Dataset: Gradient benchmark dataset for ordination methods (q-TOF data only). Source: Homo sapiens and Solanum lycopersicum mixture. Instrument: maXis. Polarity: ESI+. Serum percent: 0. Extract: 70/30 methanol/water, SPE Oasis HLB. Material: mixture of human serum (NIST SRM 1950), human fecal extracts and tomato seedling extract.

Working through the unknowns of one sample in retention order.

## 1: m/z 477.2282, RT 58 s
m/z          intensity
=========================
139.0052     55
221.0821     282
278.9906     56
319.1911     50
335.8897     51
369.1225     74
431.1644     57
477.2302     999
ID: Candidate ion formulas, none certain: C29H34ClN2O2+ 0.27. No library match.

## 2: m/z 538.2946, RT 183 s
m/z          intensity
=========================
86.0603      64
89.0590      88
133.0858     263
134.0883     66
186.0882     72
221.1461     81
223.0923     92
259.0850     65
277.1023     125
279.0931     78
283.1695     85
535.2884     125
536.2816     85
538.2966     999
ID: Low-mass fragments fit 133.0858 C6H13O3+, 89.0590 C4H9O2+, 86.0603 C4H8NO+. Commonly read as 133.0858 (polyethylene glycol unit), 89.0590 (polyethylene glycol unit), though other structures fit. Formula: undetermined. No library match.

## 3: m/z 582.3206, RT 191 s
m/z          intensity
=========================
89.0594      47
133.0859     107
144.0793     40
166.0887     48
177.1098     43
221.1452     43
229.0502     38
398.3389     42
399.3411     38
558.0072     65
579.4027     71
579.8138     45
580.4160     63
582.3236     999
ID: Low-mass fragments fit 133.0859 C6H13O3+, 89.0594 C4H9O2+. Commonly read as 133.0859 (polyethylene glycol unit), 89.0594 (polyethylene glycol unit), though other structures fit. Formula: undetermined. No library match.

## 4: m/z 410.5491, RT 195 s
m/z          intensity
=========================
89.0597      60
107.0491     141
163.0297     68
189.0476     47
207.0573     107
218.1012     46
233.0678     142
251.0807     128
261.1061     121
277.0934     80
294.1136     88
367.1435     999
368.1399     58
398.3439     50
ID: Low-mass fragments fit 107.0491 C7H7O+, 89.0597 C4H9O2+. Formula: undetermined. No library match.

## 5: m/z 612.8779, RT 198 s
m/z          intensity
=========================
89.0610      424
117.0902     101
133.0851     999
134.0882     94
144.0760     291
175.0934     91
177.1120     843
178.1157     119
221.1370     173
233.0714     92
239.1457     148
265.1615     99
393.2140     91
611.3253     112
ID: Low-mass fragments fit 144.0760 C5H10N3O2+. Formula: undetermined. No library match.

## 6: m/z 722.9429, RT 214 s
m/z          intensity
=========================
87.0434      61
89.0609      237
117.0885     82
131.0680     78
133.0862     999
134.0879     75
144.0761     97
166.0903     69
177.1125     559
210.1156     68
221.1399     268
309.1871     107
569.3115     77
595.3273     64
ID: Low-mass fragments fit 144.0761 C5H10N3O2+, 133.0862 C6H13O3+, 87.0434 C4H7O2+. Commonly read as 133.0862 (polyethylene glycol unit), though other structures fit. Formula: undetermined. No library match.

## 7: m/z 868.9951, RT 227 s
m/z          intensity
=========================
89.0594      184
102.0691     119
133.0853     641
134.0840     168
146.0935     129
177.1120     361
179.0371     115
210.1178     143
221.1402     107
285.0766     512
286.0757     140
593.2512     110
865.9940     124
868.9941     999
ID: Low-mass fragments fit 89.0594 C4H9O2+. Commonly read as 89.0594 (polyethylene glycol unit), though other structures fit. Formula: undetermined. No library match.

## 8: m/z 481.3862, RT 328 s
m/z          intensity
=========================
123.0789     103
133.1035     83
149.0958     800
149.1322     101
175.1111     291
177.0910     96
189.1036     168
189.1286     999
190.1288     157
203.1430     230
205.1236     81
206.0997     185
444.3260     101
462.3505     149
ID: Low-mass fragments fit 149.1322 C11H17+, 149.0958 C10H13O+. Formula: undetermined. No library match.

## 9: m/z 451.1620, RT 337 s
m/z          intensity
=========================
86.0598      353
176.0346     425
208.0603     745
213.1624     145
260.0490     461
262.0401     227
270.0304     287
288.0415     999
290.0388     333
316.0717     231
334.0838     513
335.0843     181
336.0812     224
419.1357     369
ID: [M+H]+ of C22H27ClN2O6; a weak lead is N-acetylamlodipine, CCOC(=O)C1=C(COCCNC(C)=O)NC(C)=C(C(=O)OC)C1c1ccccc1Cl or something close to it. Confidence 0.51.
Possible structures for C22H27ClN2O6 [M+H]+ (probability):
  N-acetylamlodipine, CCOC(=O)C1=C(COCCNC(C)=O)NC(C)=C(C(=O)OC)C1c1ccccc1Cl, p=0.43
  none of these, p=0.57
Assigned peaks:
  86.0598: C4H8NO+
  176.0346: C9H6NO3+
  208.0603: C10H10NO4+
  213.1624: C16H21+
  288.0415: C15H11ClNO3+
  316.0717: C17H15ClNO3+
  334.0838: C17H17ClNO4+
  419.1357: C21H24ClN2O5+ loss of CH4O

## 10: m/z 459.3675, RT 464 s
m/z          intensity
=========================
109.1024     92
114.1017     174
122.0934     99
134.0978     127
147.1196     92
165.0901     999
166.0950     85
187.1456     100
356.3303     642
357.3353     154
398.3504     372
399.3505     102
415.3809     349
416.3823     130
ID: Mass differences fit CO2 to 415.3809. Low-mass fragments fit 114.1017 C5H12N3+. Formula: undetermined. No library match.

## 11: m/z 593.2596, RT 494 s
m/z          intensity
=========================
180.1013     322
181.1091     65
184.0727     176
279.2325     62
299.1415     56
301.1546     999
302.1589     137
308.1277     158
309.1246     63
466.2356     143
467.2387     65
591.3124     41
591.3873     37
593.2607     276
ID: Best ion formula, uncertain: C34H38N2NaO6+. Confidence 0.54.
Possible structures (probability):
  Piperine, O=C(C=CC=Cc1ccc2c(c1)OCO2)N1CCCCC1 as [2M+Na]+, p=0.18
  Pipercyclobutanamide A(rel), O=C(C=CC1C(C=Cc2ccc3c(c2)OCO3)C(C(=O)N2CCCCC2)C1c1ccc2c(c1)OCO2)N1CCCCC1 as [M+Na]+, p=0.03
  none of these, p=0.79
Assigned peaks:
  180.1013: C10H14NO2+
  184.0727: C10H11NNaO+
  279.2325: C18H31O2+
  299.1415: C22H19O+
  308.1277: C19H18NO3+
  309.1246: C21H18NaO+
  593.2607: C34H38N2NaO6+ precursor

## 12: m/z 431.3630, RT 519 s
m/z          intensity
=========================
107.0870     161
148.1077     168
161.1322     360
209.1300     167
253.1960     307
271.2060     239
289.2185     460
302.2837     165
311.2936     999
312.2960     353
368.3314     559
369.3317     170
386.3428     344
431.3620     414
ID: Mass differences fit CH3NO to 386.3428. Low-mass fragments fit 161.1322 C12H17+, 148.1077 C5H14N3O2+. Formula: undetermined. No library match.

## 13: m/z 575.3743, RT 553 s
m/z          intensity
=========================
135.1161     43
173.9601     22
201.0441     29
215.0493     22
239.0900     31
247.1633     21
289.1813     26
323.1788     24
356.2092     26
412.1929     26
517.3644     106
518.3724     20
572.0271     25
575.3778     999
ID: Low-mass fragments fit 135.1161 C10H15+. Formula: undetermined. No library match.

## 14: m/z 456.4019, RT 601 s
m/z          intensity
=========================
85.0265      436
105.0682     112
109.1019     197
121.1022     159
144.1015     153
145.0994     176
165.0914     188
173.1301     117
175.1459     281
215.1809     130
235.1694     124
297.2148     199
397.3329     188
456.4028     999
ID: Composition C27H54NO4+; not identified further. A better scan would help confirm this.

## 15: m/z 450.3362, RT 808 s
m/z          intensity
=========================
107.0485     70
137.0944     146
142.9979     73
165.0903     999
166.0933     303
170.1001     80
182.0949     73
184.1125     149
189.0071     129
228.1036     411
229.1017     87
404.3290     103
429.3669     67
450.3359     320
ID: Low-mass fragments fit 142.9979 C5H3O5+. Formula: undetermined. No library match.

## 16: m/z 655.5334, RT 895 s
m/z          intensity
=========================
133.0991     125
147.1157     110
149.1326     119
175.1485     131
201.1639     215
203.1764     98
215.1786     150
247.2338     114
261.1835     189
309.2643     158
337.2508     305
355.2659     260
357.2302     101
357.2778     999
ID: Low-mass fragments fit 149.1326 C11H17+. Formula: undetermined. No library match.

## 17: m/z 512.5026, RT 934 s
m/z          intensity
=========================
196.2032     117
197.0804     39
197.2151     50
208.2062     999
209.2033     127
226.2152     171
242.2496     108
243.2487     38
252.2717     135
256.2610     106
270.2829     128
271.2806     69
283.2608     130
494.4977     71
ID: Candidate ion formulas, none certain: C32H66NO3+ 0.20. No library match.
